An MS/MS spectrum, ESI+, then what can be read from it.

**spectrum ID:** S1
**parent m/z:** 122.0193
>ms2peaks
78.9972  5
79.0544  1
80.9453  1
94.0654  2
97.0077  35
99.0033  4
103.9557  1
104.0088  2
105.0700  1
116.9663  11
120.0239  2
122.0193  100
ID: Reads as magnesium adduct ion (MgC3H7O2Na+). This scan alone may not settle the call. Retention time: 0.6 min.

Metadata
Sample origin: Solanum lycopersicum
Mass spectrometer: Q Exactive
Preparation in this study: Extraction with methanol-water (1:1), amitriptyline internal standard, Scherzo column, Q Exactive, positive electrospray ionization.
Material: Leaves
Method: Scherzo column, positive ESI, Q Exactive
Extract: methanol-water (1:1)
Data set: Tomato Endophyte Positive Mode
